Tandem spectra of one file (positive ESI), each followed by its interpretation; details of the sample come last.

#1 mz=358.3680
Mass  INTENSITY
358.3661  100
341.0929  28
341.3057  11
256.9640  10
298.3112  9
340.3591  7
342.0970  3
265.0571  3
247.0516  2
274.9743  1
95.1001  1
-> Ion formula probably C22H48NO2+. Eluted at 3.7 min.

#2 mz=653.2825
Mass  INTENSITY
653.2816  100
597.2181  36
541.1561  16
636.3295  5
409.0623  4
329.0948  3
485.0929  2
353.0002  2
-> Mass differences fit C4H8 to 597.2181. Ranked ion formulas (unconfirmed): C36H40F3N2O6+ 0.37. Eluted at 3.7 min.

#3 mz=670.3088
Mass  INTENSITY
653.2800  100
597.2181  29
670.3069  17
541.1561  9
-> Mass differences fit NH3 to 653.2800. Ranked ion formulas (unconfirmed): C32H48NO14+ 0.48. Eluted at 3.7 min.

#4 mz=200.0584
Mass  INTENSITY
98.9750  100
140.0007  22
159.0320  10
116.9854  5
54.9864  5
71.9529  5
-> Likely calcium adduct ion: CaC7H14NO3+. Eluted at 3.7 min.

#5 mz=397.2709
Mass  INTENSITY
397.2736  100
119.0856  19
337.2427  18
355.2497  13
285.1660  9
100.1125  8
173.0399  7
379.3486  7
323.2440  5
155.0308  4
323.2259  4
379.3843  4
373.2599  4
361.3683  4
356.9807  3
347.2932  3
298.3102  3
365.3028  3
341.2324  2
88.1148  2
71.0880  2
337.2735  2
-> Composition C21H42KO4+; not identified further. Another ion of the same compound would help confirm this. Eluted at 3.7 min.

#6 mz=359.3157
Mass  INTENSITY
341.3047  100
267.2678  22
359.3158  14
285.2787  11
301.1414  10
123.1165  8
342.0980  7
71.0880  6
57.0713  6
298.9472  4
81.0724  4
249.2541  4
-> Probably MG 18:0, C21H42O4, as [M+H]+. Eluted at 3.7 min.
Peaks:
  123.1165 C9H15+
  267.2678 C18H35O+ loss of C3H8O3
  285.2787 C18H37O2+ loss of C3H6O2
  341.3047 C21H41O3+ loss of H2O
  359.3158 C21H43O4+ (precursor)

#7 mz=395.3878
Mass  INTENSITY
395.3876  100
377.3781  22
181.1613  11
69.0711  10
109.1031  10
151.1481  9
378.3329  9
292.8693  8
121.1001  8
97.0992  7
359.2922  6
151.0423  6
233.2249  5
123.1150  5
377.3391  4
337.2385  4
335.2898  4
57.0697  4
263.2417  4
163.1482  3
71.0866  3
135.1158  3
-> Probably FA 26:1, C26H50O2, as [M+H]+. Eluted at 3.7 min.

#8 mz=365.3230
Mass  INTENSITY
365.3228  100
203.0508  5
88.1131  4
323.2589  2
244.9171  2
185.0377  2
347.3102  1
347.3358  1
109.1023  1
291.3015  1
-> Mass differences fit H2O to 347.3102. Low-mass fragments fit 88.1131 C5H14N+. Eluted at 3.7 min.

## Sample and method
Preparation in this study: Serum lipid extraction.
Run type: pooled QC
Method: LC-QTOF positive mode
Study: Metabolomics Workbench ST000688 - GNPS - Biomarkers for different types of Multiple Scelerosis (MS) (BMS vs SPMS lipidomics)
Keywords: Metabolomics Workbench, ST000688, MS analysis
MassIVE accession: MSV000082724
